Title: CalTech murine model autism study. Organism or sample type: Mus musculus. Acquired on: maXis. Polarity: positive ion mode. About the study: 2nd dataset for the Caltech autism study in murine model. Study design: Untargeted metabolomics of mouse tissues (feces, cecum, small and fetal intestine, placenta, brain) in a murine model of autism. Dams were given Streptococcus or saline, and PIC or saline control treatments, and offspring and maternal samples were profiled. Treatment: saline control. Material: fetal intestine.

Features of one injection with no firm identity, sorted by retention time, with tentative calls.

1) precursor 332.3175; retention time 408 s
strong (>30%): 332.3167 [C19H42NO3+ precursor]
medium (5-30%): 284.2950 [C18H38NO+ (loss of CH4O2)]
weak (<5%): 118.0876 122.0815 [C4H12NO3+] 149.0589 270.2813 285.2980 314.3032 315.3107 328.9724
Interpretation: Best ion formula, uncertain: C19H42NO3+. A better scan would help confirm this. (p = 0.87)

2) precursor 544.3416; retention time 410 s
strong (>30%): 184.0732 [C5H15NO4P+] 544.3398 [C28H51NO7P+ precursor]
medium (5-30%): 125.0003 [C2H6O4P+] 185.0732 526.5151 542.3206
weak (<5%): 104.1057 146.9847 287.2328 361.2695 498.4865 507.4922 526.3265 527.0101
Interpretation: Likely formula C28H50NO7P ([M+H]+, ion C28H51NO7P+). A better scan would help confirm this. (p = 0.88)

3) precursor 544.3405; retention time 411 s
strong (>30%): 184.0744 [C5H15NO4P+] 544.3423 [C28H51NO7P+ precursor]
medium (5-30%): 104.1071 [C5H14NO+] 125.0000 [C2H6O4P+] 185.0798 361.2724
weak (<5%): 88.0400 146.9817 498.4929 507.4952 510.0062 519.0066 526.5508 542.3286
Interpretation: Likely formula C28H50NO7P ([M+H]+, ion C28H51NO7P+). A better scan would help confirm this. (p = 0.88)

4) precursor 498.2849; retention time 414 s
strong (>30%): 313.2745 [C19H37O3+] 361.2747
medium (5-30%): 133.1013 [C10H13+] 177.1636 [C13H21+] 203.1812 216.0668 [C12H10NO3+] 259.2460 287.2384 [C20H31O+] 314.2744 330.2795 361.2197 484.2886
weak (<5%): 79.0541 [C6H7+] 129.0555 [C6H9O3+]
Interpretation: A weak lead: LPS 16:0, C22H44NO9P, [M+H]+. (p = 0.55)

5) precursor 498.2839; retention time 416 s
strong (>30%): 313.2740 [C19H37O3+] 361.2741 484.2822
medium (5-30%): 95.0856 [C7H11+] 131.0862 [C10H11+] 173.0202 185.1382 203.1793 [C15H23+] 216.0648 314.2765 330.2802 449.3703 495.3281 498.2815 [C22H45NO9P+ precursor]
Interpretation: A weak lead: LPS 16:0, C22H44NO9P, [M+H]+. (p = 0.55)

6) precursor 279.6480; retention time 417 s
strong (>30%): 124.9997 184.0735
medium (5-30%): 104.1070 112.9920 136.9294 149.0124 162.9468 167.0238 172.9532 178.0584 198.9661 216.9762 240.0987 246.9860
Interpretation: Not annotated.

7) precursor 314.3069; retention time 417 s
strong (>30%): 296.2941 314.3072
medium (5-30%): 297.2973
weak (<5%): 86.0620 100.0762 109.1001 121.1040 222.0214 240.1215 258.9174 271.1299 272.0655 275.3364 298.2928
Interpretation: Ion formula C19H40NO2+; adduct and structure open. A better scan would help confirm this.

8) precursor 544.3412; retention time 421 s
strong (>30%): 184.0748 [C5H15NO4P+] 544.3401 [C28H51NO7P+ precursor]
medium (5-30%): 104.1056 185.0764 498.4950 507.4981 526.3325 [C28H49NO6P+ (loss of H2O)] 526.5023 542.3220
weak (<5%): 86.0964 [C5H12N+] 105.1132 125.0045 483.2492 509.9998
Interpretation: A weak lead: LPC 20:4, C28H50NO7P, [M+H]+. (p = 0.58)

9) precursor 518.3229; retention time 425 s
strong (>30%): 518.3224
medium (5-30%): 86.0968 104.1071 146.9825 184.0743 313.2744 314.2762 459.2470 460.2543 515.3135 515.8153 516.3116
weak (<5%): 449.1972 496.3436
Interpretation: Ion formula C24H50NNaO7P+; adduct and structure open. A better scan would help confirm this.

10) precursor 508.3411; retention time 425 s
strong (>30%): 104.1055 184.0741 [C5H15NO4P+] 508.3423 [C25H51NO7P+ precursor]
medium (5-30%): 124.9986 140.0683 313.2691 337.2749 [C21H37O3+] 496.3461 497.3485
weak (<5%): 184.0404 325.2524 338.2836 364.2878 459.2541
Interpretation: Probably LPC 17:1, C25H50NO7P, as [M+H]+. (p = 0.74)

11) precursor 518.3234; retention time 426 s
strong (>30%): 518.3230 [C24H50NNaO7P+ precursor]
medium (5-30%): 86.0967 [C5H12N+] 104.1085 146.9826 [C2H5NaO4P+] 184.0741 313.2762 314.2795 449.1988 459.2481 [C21H41NaO7P+ (loss of C3H9N)] 467.2096 496.3303 515.3137 515.8182
weak (<5%): 125.0007
Interpretation: Ion formula C24H50NNaO7P+; adduct and structure open. Class: Glycerophospholipids. A better scan would help confirm this. (p = 0.96)

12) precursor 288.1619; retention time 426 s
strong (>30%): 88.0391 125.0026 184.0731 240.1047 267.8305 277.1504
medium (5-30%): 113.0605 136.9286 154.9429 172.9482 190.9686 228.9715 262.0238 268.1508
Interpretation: Small ions: 113.0605 C6H9O2+, 88.0391 C3H6NO2+.

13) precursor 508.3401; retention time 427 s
strong (>30%): 184.0735 [C5H15NO4P+] 508.3432 [C25H51NO7P+ precursor]
medium (5-30%): 86.0982 140.0681 151.1452 235.1020 315.1024 408.1478 411.0937 441.0964 449.0374 490.3267 490.3488 506.2654
Interpretation: A weak lead: LPC 17:1, C25H50NO7P, [M+H]+. (p = 0.56)

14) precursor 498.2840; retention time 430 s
strong (>30%): 184.0746 [C5H15NO4P+] 313.2758 [C19H37O3+] 496.3401
medium (5-30%): 104.1075 [C5H14NO+] 185.0783 314.2792 393.2417 [C19H38O6P+] 480.2748 [C22H43NO8P+ (loss of H2O)] 498.2829 [C22H45NO9P+ precursor]
weak (<5%): 88.0392 [C3H6NO2+] 106.0506 [C3H8NO3+] 173.0165 326.2724 455.2165
Interpretation: A weak lead: LPS 16:0, C22H44NO9P, [M+H]+. (p = 0.68)

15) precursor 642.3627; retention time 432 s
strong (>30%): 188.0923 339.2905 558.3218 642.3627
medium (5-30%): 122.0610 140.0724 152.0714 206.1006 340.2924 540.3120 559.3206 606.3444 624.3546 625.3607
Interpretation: Neutral losses: H2O to 624.3546. Small ions: 152.0714 C8H10NO2+, 122.0610 C7H8NO+.

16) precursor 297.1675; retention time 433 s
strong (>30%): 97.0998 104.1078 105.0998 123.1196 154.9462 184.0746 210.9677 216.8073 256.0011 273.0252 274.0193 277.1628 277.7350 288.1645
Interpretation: Small ions: 104.1078 C5H14NO+.

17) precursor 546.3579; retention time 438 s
strong (>30%): 184.0747 [C5H15NO4P+] 544.3358 546.3580 [C28H53NO7P+ precursor]
medium (5-30%): 104.1079 [C5H14NO+] 124.9987 146.9840 [C4H4O4P+] 185.0769 339.2920 485.2652
weak (<5%): 140.0698 340.2946 486.2735 528.3450 [C28H51NO6P+ (loss of H2O)] 529.3539
Interpretation: A weak lead: LPC 20:3, C28H52NO7P, [M+H]+. A better scan would help confirm this. (p = 0.61)

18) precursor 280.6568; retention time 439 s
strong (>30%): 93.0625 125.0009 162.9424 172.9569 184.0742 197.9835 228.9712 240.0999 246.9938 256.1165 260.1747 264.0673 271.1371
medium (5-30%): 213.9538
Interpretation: Likely inorganic or metal-containing ion. A better scan would help confirm this. (p = 0.77)

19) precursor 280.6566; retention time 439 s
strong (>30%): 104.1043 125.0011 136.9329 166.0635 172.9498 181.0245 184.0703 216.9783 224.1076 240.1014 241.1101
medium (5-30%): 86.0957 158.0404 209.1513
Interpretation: Likely inorganic or metal-containing ion. A better scan would help confirm this. (p = 0.78)

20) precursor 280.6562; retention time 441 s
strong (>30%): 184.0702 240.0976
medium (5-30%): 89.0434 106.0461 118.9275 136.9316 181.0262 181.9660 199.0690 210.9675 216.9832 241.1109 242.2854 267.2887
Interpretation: Likely inorganic or metal-containing ion. A better scan would help confirm this. (p = 0.78)

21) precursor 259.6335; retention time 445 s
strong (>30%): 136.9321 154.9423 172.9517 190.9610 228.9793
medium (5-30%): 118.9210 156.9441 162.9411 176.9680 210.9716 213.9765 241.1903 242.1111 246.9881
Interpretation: Likely inorganic or metal-containing ion. (p = 0.80)

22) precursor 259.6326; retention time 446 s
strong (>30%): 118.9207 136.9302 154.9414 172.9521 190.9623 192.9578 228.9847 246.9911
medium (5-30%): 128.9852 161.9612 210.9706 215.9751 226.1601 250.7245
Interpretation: Likely inorganic or metal-containing ion. (p = 0.80)

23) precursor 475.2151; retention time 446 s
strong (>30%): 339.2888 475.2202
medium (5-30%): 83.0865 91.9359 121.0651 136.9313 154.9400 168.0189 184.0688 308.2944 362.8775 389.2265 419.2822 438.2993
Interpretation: Small ions: 121.0651 C8H9O+, 83.0865 C6H11+.

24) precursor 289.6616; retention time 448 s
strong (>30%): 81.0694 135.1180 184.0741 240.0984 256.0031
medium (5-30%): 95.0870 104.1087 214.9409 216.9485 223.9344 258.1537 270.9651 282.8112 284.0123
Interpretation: Small ions: 81.0694 C6H9+.

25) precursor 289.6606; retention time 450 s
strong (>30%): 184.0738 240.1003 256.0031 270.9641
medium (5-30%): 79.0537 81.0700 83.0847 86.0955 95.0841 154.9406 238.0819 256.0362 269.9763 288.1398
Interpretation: Small ions: 81.0700 C6H9+, 79.0537 C6H7+.

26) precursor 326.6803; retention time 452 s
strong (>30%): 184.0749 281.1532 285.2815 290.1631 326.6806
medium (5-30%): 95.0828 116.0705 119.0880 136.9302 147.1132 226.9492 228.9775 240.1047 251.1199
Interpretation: Small ions: 116.0705 C5H10NO2+.

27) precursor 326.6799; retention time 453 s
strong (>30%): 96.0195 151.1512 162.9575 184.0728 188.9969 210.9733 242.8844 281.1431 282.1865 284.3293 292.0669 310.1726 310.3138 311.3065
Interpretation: Small ions: 96.0195 C3H2N3O+.

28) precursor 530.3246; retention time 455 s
strong (>30%): 530.3234 [C27H49NO7P+ precursor]
medium (5-30%): 389.3060 [C25H41O3+] 390.3084 512.3135 [C27H47NO6P+ (loss of H2O)]
weak (<5%): 81.0693 [C6H9+] 121.1025 198.9707 310.0962 358.3119 [C24H40NO+] 391.3124 437.2168 462.0868 487.2799 527.3705
Interpretation: A weak lead: LPE 22:4, C27H48NO7P, [M+H]+. A better scan would help confirm this. (p = 0.69)

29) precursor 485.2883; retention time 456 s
strong (>30%): 313.2751 [C19H37O3+]
medium (5-30%): 314.2776 449.2661 [C22H42O7P+ (loss of 2 H2O)] 467.2785 [C22H44O8P+ (loss of H2O)]
weak (<5%): 98.9829 155.0053 247.0610 314.2325 315.2802 359.1911 419.1752 420.2133 468.2895 482.3794
Interpretation: A weak lead: LPG 16:0, C22H45O9P, [M+H]+. A better scan would help confirm this. (p = 0.69)
